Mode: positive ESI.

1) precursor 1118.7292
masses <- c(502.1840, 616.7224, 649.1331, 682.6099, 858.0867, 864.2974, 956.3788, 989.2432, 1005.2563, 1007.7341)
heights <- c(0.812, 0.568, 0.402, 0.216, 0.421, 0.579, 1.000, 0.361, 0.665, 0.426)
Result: Tentative composition C60H96N9O11+. This ion alone may not settle the call. Much of the strong signal is not assigned to this ion. Elutes at 37.3 min. Energy setting: 35.

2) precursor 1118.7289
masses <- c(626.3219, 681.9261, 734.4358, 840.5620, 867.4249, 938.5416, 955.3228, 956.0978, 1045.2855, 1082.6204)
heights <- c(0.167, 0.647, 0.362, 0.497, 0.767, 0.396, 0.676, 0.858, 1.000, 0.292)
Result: Tentative composition C60H96N9O11+. This ion alone may not settle the call. Much of the strong signal is not assigned to this ion. Elutes at 37.3 min. Energy setting: 35.

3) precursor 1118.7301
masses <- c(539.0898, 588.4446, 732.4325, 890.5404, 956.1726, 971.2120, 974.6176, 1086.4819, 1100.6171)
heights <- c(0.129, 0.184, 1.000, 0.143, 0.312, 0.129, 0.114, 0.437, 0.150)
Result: Tentative composition C60H96N9O11+. This ion alone may not settle the call. Much of the strong signal is not assigned to this ion. Elutes at 37.4 min. Energy setting: 35.

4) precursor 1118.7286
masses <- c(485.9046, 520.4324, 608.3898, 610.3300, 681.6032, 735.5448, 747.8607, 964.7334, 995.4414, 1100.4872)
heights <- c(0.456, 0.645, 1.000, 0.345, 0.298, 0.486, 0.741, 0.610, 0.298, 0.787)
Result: Tentative composition C60H96N9O11+. This ion alone may not settle the call. Much of the strong signal is not assigned to this ion. Elutes at 37.4 min. Energy setting: 35.

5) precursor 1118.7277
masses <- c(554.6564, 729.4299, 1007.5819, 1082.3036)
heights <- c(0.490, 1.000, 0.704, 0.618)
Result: Tentative composition C60H96N9O11+. This ion alone may not settle the call. Much of the strong signal is not assigned to this ion. Elutes at 37.4 min. Energy setting: 35.

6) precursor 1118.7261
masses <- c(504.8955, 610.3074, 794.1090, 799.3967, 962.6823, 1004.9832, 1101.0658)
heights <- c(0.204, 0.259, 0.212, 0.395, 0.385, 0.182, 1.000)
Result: Tentative composition C60H96N9O11+. This ion alone may not settle the call. Much of the strong signal is not assigned to this ion. Elutes at 37.5 min. Energy setting: 35.

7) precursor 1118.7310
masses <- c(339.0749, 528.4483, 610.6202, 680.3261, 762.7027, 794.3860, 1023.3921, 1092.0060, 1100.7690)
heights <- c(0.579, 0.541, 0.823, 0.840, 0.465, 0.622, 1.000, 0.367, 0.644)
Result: Tentative composition C60H96N9O11+. This ion alone may not settle the call. Much of the strong signal is not assigned to this ion. Elutes at 37.5 min. Energy setting: 35.

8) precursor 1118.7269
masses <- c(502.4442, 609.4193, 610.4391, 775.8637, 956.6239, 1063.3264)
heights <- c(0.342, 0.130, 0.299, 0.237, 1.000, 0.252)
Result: Tentative composition C60H96N9O11+. This ion alone may not settle the call. Estimated probability 0.61. Elutes at 37.5 min. Energy setting: 35.

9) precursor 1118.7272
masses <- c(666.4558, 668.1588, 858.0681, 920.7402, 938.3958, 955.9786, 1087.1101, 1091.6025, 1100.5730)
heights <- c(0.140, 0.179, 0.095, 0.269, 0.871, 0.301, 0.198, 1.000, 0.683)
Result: Tentative composition C60H96N9O11+. This ion alone may not settle the call. Much of the strong signal is not assigned to this ion. Elutes at 37.6 min. Energy setting: 35.

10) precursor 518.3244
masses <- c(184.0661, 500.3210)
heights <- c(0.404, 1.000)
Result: Tentative composition C26H49NO7P+. This scan alone may not settle the call. Elutes at 37.6 min. Energy setting: 35.

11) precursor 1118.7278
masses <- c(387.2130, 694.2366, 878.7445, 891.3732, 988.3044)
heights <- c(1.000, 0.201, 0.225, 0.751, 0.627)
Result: Tentative composition C60H96N9O11+. This ion alone may not settle the call. Elutes at 37.6 min. Energy setting: 35.

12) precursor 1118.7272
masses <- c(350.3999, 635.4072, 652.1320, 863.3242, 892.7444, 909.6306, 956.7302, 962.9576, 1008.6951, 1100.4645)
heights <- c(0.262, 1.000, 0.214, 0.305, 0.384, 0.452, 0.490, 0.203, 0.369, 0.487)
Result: Tentative composition C60H96N9O11+. This ion alone may not settle the call. Estimated probability 0.83. Elutes at 37.6 min. Energy setting: 35.

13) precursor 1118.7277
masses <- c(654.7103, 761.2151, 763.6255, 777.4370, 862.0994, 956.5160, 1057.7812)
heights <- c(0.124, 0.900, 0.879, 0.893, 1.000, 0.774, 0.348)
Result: Tentative composition C60H96N9O11+. This ion alone may not settle the call. Much of the strong signal is not assigned to this ion. Elutes at 37.6 min. Energy setting: 35.

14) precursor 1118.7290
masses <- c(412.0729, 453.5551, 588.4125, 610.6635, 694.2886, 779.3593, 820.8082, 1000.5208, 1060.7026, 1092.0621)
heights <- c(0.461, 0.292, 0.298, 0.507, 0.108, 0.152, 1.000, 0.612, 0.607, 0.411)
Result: Tentative composition C60H96N9O11+. This ion alone may not settle the call. Much of the strong signal is not assigned to this ion. Elutes at 37.7 min. Energy setting: 35.

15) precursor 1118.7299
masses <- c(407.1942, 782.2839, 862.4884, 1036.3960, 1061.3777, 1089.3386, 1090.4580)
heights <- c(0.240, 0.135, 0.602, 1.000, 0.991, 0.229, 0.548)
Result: Tentative composition C60H96N9O11+. This ion alone may not settle the call. Much of the strong signal is not assigned to this ion. Elutes at 37.7 min. Energy setting: 35.

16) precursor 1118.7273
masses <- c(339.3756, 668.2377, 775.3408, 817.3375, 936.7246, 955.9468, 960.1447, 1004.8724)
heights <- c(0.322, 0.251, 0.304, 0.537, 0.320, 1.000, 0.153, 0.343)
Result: Tentative composition C60H96N9O11+. This ion alone may not settle the call. Much of the strong signal is not assigned to this ion. Elutes at 37.7 min. Energy setting: 35.

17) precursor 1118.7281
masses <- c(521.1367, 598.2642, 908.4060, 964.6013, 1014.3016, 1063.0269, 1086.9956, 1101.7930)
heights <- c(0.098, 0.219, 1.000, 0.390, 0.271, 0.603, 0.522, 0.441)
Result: Tentative composition C60H96N9O11+. This ion alone may not settle the call. Much of the strong signal is not assigned to this ion. Elutes at 37.8 min. Energy setting: 35.

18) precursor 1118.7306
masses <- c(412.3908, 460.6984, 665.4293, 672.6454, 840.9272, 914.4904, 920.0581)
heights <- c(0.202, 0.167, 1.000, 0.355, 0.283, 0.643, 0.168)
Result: Tentative composition C60H96N9O11+. This ion alone may not settle the call. Estimated probability 0.74. Elutes at 37.8 min. Energy setting: 35.

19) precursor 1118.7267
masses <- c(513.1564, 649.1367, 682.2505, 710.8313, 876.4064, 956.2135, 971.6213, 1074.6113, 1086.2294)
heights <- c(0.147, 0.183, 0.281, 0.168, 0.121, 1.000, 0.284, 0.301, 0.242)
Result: Tentative composition C60H96N9O11+. This ion alone may not settle the call. Much of the strong signal is not assigned to this ion. Elutes at 37.8 min. Energy setting: 35.

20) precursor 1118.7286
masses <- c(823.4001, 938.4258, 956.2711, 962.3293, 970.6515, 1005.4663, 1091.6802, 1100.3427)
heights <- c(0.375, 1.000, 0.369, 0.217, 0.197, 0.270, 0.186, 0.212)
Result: Tentative composition C60H96N9O11+. This ion alone may not settle the call. Much of the strong signal is not assigned to this ion. Elutes at 37.9 min. Energy setting: 35.

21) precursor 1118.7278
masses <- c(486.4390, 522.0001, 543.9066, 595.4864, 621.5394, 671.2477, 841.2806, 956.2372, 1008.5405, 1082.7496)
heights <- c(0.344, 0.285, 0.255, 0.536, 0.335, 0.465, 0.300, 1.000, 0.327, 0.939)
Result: Tentative composition C60H96N9O11+. This ion alone may not settle the call. Much of the strong signal is not assigned to this ion. Elutes at 37.9 min. Energy setting: 35.

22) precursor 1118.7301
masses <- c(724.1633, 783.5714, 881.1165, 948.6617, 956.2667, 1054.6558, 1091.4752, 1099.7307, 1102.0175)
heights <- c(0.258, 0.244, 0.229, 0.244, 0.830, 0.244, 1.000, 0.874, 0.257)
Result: Tentative composition C60H96N9O11+. This ion alone may not settle the call. Much of the strong signal is not assigned to this ion. Elutes at 37.9 min. Energy setting: 35.

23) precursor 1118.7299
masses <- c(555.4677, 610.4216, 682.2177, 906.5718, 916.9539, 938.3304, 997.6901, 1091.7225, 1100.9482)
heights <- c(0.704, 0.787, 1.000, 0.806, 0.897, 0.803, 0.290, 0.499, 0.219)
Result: Tentative composition C60H96N9O11+. This ion alone may not settle the call. Much of the strong signal is not assigned to this ion. Elutes at 38.0 min. Energy setting: 35.

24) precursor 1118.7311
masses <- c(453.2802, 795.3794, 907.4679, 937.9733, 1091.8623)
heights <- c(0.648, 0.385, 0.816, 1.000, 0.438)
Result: Tentative composition C60H96N9O11+. This ion alone may not settle the call. Much of the strong signal is not assigned to this ion. Elutes at 38.0 min. Energy setting: 35.

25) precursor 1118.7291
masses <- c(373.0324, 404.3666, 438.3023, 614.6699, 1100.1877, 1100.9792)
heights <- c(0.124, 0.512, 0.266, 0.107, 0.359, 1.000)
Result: Tentative composition C60H96N9O11+. This ion alone may not settle the call. Much of the strong signal is not assigned to this ion. Elutes at 38.0 min. Energy setting: 35.

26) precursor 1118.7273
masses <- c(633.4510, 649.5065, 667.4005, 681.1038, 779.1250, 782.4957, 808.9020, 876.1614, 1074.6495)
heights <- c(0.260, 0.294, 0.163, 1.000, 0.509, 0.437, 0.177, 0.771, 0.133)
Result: Tentative composition C60H96N9O11+. This ion alone may not settle the call. Much of the strong signal is not assigned to this ion. Elutes at 38.0 min. Energy setting: 35.

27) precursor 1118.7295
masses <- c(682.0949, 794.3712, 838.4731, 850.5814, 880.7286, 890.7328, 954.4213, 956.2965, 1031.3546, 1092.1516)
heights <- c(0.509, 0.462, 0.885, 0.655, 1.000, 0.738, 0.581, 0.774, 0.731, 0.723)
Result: Tentative composition C60H96N9O11+. This ion alone may not settle the call. Estimated probability 0.70. Elutes at 38.1 min. Energy setting: 35.
Fragment ions: m/z 794.3712 C39H52N7O11+ | m/z 838.4731 C43H64N7O10+

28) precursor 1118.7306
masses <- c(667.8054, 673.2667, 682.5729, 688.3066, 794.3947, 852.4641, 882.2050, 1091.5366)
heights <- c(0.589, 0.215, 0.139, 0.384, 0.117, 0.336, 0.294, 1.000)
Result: Tentative composition C60H96N9O11+. This ion alone may not settle the call. Much of the strong signal is not assigned to this ion. Elutes at 38.1 min. Energy setting: 35.

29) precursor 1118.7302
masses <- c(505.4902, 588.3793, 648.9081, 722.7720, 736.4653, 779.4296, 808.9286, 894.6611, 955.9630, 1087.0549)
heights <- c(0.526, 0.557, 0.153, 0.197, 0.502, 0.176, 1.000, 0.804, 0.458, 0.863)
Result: Tentative composition C60H96N9O11+. This ion alone may not settle the call. Much of the strong signal is not assigned to this ion. Elutes at 38.1 min. Energy setting: 35.

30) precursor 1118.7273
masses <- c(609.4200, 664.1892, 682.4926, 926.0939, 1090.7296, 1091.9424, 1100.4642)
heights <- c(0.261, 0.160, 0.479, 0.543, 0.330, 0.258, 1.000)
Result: Tentative composition C60H96N9O11+. This ion alone may not settle the call. Much of the strong signal is not assigned to this ion. Elutes at 38.2 min. Energy setting: 35.

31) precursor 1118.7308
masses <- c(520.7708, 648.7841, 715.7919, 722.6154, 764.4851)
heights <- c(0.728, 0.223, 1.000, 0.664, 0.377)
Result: Tentative composition C60H96N9O11+. This ion alone may not settle the call. Much of the strong signal is not assigned to this ion. Elutes at 38.2 min. Energy setting: 35.

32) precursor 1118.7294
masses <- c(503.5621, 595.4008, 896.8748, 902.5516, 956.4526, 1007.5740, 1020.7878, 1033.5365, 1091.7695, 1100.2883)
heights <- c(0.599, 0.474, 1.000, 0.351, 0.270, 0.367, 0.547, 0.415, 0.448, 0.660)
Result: Tentative composition C60H96N9O11+. This ion alone may not settle the call. Much of the strong signal is not assigned to this ion. Elutes at 38.2 min. Energy setting: 35.

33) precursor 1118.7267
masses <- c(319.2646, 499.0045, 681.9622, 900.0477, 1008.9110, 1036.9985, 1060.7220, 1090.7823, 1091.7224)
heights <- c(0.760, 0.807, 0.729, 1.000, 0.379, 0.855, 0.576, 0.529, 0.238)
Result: Tentative composition C60H96N9O11+. This ion alone may not settle the call. Much of the strong signal is not assigned to this ion. Elutes at 38.3 min. Energy setting: 35.

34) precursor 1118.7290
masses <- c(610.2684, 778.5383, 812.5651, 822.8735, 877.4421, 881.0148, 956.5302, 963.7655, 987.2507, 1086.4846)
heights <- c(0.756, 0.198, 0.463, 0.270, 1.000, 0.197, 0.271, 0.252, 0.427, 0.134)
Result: Tentative composition C60H96N9O11+. This ion alone may not settle the call. Much of the strong signal is not assigned to this ion. Elutes at 38.3 min. Energy setting: 35.

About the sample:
Species named by the depositors: Brassica oleracea var. capitata
Instrument: LTQ-FT (Thermo Fisher Scientific)
This injection: organism: Brassica oleracea var. capitata; cultivar: K7-705; tissue: leaf
Dataset: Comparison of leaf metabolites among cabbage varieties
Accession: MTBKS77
